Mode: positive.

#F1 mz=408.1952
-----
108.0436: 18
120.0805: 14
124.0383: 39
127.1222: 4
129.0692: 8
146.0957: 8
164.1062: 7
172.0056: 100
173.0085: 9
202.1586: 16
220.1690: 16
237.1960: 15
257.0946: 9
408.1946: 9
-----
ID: [M+H]+ of C20H29N3O4S; a weak lead is CC(C)CN(CC(O)C(N)Cc1ccccc1)S(=O)(=O)c1ccc(N)c(O)c1 or something close to it. Class: Benzene and substituted derivatives. Retention time: 241 s.
Candidates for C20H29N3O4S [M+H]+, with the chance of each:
- CC(C)CN(CC(O)C(N)Cc1ccccc1)S(=O)(=O)c1ccc(N)c(O)c1 (36%)
- CC(C)CN(CC(O)C(N)Cc1ccccc1)S(=O)(=O)c1ccc(O)c(N)c1 (11%)
- CC(C)CN(CC(O)C(N)Cc1ccccc1)S(=O)(=O)c1ccc(NO)cc1 (4%)
- none of these (49%)
Assigned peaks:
- 108.0436 = C6H6NO+
- 120.0805 = C8H10N+
- 124.0383 = C6H6NO2+
- 127.1222 = C7H15N2+
- 129.0692 = C10H9+
- 146.0957 = C10H12N+
- 164.1062 = C10H14NO+
- 172.0056 = C6H6NO3S+
- 202.1586 = C14H20N+
- 220.1690 = C14H22NO+
- 237.1960 = C14H25N2O+
- 257.0946 = C11H17N2O3S+
- 408.1946 = C20H30N3O4S+ precursor

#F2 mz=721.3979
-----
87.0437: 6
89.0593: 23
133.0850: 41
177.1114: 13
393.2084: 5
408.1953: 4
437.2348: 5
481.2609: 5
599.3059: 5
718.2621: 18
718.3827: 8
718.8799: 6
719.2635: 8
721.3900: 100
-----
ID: Ion formula probably C43H53N4O6+. This scan alone may not settle the call. Retention time: 241 s.
Assigned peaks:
- 87.0437 = C4H7O2+
- 393.2084 = C28H27NO+•
- 408.1953 = C28H26NO2+
- 481.2609 = C35H33N2+
- 599.3059 = C36H43N2O6+
- 721.3900 = C43H53N4O6+ precursor

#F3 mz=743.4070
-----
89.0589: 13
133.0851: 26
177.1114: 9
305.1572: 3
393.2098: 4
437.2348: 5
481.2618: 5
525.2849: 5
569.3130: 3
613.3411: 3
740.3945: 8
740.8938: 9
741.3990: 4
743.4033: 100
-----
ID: Low-mass fragments fit 133.0851 C6H13O3+, 89.0589 C4H9O2+. Possible markers: 133.0851 (polyethylene glycol unit), 89.0589 (polyethylene glycol unit). Formula: undetermined. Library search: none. Retention time: 242 s.

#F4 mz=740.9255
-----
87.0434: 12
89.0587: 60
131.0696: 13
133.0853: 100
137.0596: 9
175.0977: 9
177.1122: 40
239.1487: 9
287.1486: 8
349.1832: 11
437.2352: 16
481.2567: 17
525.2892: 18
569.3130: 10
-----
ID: Low-mass fragments fit 137.0596 C8H9O2+, 133.0853 C6H13O3+, 131.0696 C6H11O3+, 89.0587 C4H9O2+, 87.0434 C4H7O2+. Possible markers: 133.0853 (polyethylene glycol unit), 89.0587 (polyethylene glycol unit). Formula: undetermined. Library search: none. Retention time: 243 s.

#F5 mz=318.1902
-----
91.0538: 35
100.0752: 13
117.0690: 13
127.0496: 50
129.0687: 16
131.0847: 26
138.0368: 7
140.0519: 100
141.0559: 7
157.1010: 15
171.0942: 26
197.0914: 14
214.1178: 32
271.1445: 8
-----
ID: Low-mass fragments fit 157.1010 C12H13+, 127.0496 C5H7N2O2+, 117.0690 C9H9+, 100.0752 C5H10NO+, 91.0538 C7H7+. Possible markers: 91.0538 (benzyl or tropylium). Formula: undetermined. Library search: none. Retention time: 250 s.

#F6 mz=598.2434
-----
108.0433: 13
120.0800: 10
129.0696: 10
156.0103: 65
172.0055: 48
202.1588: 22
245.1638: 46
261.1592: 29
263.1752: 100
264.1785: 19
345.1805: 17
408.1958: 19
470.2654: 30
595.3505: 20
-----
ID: Low-mass fragments fit 129.0696 C10H9+, 120.0800 C8H10N+. Formula: undetermined. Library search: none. Retention time: 254 s.

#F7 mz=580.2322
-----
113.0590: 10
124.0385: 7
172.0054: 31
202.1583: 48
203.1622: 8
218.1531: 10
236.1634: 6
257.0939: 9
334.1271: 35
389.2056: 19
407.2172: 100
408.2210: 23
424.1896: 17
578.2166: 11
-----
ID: Ion formula probably C27H38N3O9S+. Retention time: 257 s.
Assigned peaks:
- 113.0590 = C6H9O2+
- 124.0385 = C6H6NO2+
- 172.0054 = C6H6NO3S+
- 202.1583 = C14H20N+
- 218.1531 = C14H20NO+
- 236.1634 = C14H22NO2+
- 389.2056 = C21H29N2O5+

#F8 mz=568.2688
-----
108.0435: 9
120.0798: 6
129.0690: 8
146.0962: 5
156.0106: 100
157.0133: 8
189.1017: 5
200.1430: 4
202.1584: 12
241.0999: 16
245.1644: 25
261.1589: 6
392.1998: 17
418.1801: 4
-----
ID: Ion C27H42N3O8S+, likely [M+H]+ of C27H41N3O8S; structure open. Class: Benzene and substituted derivatives. Retention time: 262 s.
Assigned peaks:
- 108.0435 = C6H6NO+
- 120.0798 = C8H10N+
- 129.0690 = C10H9+
- 146.0962 = C10H12N+
- 156.0106 = C6H6NO2S+
- 189.1017 = C11H13N2O+
- 200.1430 = C14H18N+
- 202.1584 = C14H20N+
- 245.1644 = C15H21N2O+
- 261.1589 = C15H21N2O2+
- 418.1801 = C26H28NO2S+

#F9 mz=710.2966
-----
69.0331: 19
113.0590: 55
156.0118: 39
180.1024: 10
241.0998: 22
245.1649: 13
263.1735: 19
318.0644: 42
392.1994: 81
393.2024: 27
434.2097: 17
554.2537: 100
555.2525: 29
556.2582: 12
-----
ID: Low-mass fragments fit 113.0590 C6H9O2+, 69.0331 C4H5O+. Formula: undetermined. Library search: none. Retention time: 264 s.

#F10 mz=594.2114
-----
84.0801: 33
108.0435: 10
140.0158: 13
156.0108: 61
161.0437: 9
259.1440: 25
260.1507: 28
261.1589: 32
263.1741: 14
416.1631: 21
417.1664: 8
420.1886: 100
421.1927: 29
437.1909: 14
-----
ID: Low-mass fragments fit 84.0801 C5H10N+. Possible markers: 84.0801 (lysine or pipecolate immonium). Tentative formulas, best first: C27H36N3O10S+ (97% of fragment height). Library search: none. Retention time: 264 s.

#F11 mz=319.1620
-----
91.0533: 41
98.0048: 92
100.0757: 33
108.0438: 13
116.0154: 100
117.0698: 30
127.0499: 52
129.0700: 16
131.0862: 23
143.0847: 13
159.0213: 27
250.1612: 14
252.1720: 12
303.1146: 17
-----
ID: Low-mass fragments fit 127.0499 C5H7N2O2+, 117.0698 C9H9+, 108.0438 C6H6NO+, 100.0757 C5H10NO+, 91.0533 C7H7+. Possible markers: 91.0533 (benzyl or tropylium). Formula: undetermined. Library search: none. Retention time: 265 s.

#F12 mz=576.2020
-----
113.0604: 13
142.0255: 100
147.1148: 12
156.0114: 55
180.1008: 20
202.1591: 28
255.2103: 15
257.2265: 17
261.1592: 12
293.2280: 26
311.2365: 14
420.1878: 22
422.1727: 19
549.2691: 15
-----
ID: Formula: undetermined. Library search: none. Retention time: 266 s.

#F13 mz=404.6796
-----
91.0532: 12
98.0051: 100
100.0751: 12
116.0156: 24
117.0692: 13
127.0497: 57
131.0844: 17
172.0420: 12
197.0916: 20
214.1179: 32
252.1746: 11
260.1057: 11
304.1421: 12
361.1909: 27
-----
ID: Low-mass fragments fit 131.0844 C10H11+, 127.0497 C5H7N2O2+, 117.0692 C9H9+, 100.0751 C5H10NO+, 91.0532 C7H7+. Formula: undetermined. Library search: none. Retention time: 268 s.

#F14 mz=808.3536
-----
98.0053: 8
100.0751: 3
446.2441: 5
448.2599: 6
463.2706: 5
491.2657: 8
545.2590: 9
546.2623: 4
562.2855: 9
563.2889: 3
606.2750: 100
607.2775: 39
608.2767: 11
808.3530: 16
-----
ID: Ion C40H54N7O7S2+, likely [M+H]+ of C40H53N7O7S2; structure open. Class: Carboxylic acids and derivatives. Retention time: 269 s.
Candidates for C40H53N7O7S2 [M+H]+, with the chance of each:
- CN(Cc1csc(C(C)(C)OO)n1)C(=O)NC(CCN1CCOCC1)C(=O)NC(CCC(Cc1ccccc1)NC(=O)OCc1cncs1)Cc1ccccc1 (in silico) (8%)
- CN(Cc1csc(C(C)(O)CO)n1)C(=O)NC(CCN1CCOCC1)C(=O)NC(CCC(Cc1ccccc1)NC(=O)OCc1cncs1)Cc1ccccc1 (in silico) (7%)
- none of these (85%)
Assigned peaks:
- 98.0053 = C4H4NS+
- 808.3530 = C40H54N7O7S2+ precursor

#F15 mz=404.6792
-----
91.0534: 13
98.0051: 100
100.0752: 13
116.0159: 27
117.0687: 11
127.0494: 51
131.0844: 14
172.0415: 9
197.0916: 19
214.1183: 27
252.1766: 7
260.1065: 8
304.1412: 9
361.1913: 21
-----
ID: Low-mass fragments fit 131.0844 C10H11+, 127.0494 C5H7N2O2+, 117.0687 C9H9+, 100.0752 C5H10NO+, 91.0534 C7H7+. Formula: undetermined. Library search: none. Retention time: 270 s.

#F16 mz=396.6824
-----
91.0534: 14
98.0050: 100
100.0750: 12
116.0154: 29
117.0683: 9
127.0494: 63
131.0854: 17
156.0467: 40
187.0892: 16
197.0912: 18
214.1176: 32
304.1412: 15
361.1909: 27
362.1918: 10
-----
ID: Low-mass fragments fit 131.0854 C10H11+, 127.0494 C5H7N2O2+, 91.0534 C7H7+. Formula: undetermined. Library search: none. Retention time: 281 s.

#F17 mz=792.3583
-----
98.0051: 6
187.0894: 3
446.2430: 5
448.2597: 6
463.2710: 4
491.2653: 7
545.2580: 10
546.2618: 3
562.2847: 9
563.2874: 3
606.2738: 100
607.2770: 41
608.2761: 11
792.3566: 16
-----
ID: Tentatively CN(Cc1csc(C(C)(C)O)n1)C(=O)NC(CCN1CCOCC1)C(=O)NC(CCC(Cc1ccccc1)NC(=O)OCc1cncs1)Cc1ccccc1 (C40H53N7O6S2, [M+H]+). Class: Carboxylic acids and derivatives. Retention time: 282 s.
Candidates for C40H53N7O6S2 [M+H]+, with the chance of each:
- CN(Cc1csc(C(C)(C)O)n1)C(=O)NC(CCN1CCOCC1)C(=O)NC(CCC(Cc1ccccc1)NC(=O)OCc1cncs1)Cc1ccccc1 (60%)
- CC(CO)c1nc(CN(C)C(=O)NC(CCN2CCOCC2)C(=O)NC(CCC(Cc2ccccc2)NC(=O)OCc2cncs2)Cc2ccccc2)cs1 (in silico) (4%)
- none of these (36%)
Assigned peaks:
- 98.0051 = C4H4NS+
- 792.3566 = C40H54N7O6S2+ precursor

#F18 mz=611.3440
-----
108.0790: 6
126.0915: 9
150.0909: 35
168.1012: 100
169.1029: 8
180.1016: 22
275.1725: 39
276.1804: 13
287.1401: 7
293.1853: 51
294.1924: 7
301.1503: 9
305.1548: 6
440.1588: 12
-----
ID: Ion C33H47N4O7+, likely [M+H]+ of C33H46N4O7; structure open. This scan alone may not settle the call. Retention time: 287 s.
Assigned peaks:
- 126.0915 = C7H12NO+
- 150.0909 = C9H12NO+
- 168.1012 = C9H14NO2+
- 180.1016 = C10H14NO2+
- 276.1804 = C13H26NO5+
- 293.1853 = C16H25N2O3+

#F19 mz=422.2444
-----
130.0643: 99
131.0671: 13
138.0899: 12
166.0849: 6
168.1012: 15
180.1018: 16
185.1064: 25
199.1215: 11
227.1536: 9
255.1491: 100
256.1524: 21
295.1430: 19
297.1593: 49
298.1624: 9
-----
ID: Ion C25H32N3O3+, likely [M+H]+ of C25H31N3O3; structure open. This scan alone may not settle the call. Retention time: 299 s.
Assigned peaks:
- 130.0643 = C9H8N+
- 138.0899 = C8H12NO+
- 166.0849 = C9H12NO2+
- 168.1012 = C9H14NO2+
- 180.1018 = C10H14NO2+
- 185.1064 = C12H13N2+
- 199.1215 = C13H15N2+
- 227.1536 = C15H19N2+
- 295.1430 = C18H19N2O2+
- 297.1593 = C18H21N2O2+

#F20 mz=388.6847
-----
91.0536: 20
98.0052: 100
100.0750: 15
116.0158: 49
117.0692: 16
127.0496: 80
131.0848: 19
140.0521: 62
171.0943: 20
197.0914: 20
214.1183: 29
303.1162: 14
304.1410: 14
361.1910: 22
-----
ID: Low-mass fragments fit 131.0848 C10H11+, 127.0496 C5H7N2O2+, 117.0692 C9H9+, 100.0750 C5H10NO+, 91.0536 C7H7+. Possible markers: 91.0536 (benzyl or tropylium). Formula: undetermined. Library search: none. Retention time: 313 s.

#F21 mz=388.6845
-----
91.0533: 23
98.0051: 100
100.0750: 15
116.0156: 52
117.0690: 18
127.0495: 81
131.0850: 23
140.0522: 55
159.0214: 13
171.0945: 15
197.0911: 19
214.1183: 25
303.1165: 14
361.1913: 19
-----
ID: Low-mass fragments fit 131.0850 C10H11+, 127.0495 C5H7N2O2+, 117.0690 C9H9+, 91.0533 C7H7+. Possible markers: 91.0533 (benzyl or tropylium). Formula: undetermined. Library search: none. Retention time: 315 s.

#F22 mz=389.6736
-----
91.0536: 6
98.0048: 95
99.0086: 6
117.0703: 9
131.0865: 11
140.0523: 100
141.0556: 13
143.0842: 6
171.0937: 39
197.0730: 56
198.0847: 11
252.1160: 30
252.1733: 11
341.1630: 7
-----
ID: Low-mass fragments fit 143.0842 C11H11+, 91.0536 C7H7+. Formula: undetermined. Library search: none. Retention time: 332 s.

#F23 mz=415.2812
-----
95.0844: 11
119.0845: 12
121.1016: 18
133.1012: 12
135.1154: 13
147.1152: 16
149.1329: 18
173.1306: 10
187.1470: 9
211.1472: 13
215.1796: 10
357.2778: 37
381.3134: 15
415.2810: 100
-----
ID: [M+Na]+ of C24H40O4; a weak lead is ChenoDeoxyCholic acid, CC(CCC(=O)O)C1CCC2C3C(O)CC4CC(O)CCC4(C)C3CCC12C or something close to it. Class: Steroids and steroid derivatives. Retention time: 332 s.
Candidates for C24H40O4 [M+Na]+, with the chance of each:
- Deoxycholic acid, CC(CCC(=O)O)C1CCC2C3CCC4CC(O)CCC4(C)C3CC(O)C12C (7%)
- ChenoDeoxyCholic acid, CC(CCC(=O)O)C1CCC2C3C(O)CC4CC(O)CCC4(C)C3CCC12C (7%)
- Hyodeoxycholic acid, CC(CCC(=O)O)C1CCC2C3CC(O)C4CC(O)CCC4(C)C3CCC12C (3%)
- none of these (83%)
Assigned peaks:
- 95.0844 = C7H11+
- 119.0845 = C9H11+
- 133.1012 = C10H13+
- 135.1154 = C10H15+
- 147.1152 = C11H15+
- 173.1306 = C13H17+
- 187.1470 = C14H19+
- 211.1472 = C16H19+
- 357.2778 = C24H37O2+ (H3NaO2 lost)
- 415.2810 = C24H40NaO4+ precursor

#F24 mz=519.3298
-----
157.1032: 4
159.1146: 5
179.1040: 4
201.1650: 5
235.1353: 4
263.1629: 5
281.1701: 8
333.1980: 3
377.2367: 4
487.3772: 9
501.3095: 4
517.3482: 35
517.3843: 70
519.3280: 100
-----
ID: Ion formula probably C30H47O7+. This scan alone may not settle the call. Retention time: 351 s.

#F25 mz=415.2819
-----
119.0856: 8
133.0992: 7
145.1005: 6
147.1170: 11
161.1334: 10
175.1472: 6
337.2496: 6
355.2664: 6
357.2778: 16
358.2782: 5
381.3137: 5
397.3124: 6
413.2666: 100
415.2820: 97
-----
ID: Ion formula C24H40NaO4+; adduct and structure open. This scan alone may not settle the call. Retention time: 356 s.

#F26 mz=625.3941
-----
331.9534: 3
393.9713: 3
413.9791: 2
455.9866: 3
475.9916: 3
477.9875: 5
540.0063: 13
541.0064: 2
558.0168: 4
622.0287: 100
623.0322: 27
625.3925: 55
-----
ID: Ion formula probably C32H58NaO10+. This ion alone may not settle the call. Much of the strong signal is not assigned to this ion. Retention time: 395 s.

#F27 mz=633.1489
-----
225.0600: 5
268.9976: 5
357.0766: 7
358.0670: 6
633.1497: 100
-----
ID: Likely siloxane background ion. This scan alone may not settle the call. Retention time: 530 s.

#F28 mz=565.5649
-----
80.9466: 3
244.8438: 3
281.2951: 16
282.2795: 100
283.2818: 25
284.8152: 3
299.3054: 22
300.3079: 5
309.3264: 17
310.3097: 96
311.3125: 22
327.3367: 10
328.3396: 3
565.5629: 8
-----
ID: Ion formula probably C36H73N2O2+. The call may need more than this one scan. Retention time: 566 s.

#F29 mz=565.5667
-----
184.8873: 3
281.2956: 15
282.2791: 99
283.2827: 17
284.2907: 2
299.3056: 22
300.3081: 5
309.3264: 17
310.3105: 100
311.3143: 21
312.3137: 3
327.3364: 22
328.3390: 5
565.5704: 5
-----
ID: Ion formula probably C36H73N2O2+. The call may need more than this one scan. Retention time: 568 s.

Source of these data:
Source: Homo sapiens
MS platform: maXis
Preparation in this study: Feces extracted in 50% MeOH with sulfamethazine, diluted 10x, C18 reversed-phase UHPLC on a Bruker maXis Impact QTOF.
Method: C18 RP-UHPLC, Bruker maXis Impact
Material: feces
Clinical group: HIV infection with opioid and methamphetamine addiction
Extract: 50% methanol
Treatment: no buffer
Data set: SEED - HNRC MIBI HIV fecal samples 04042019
Tags: CMI, SEED, HIV, fecal, Human
Accession: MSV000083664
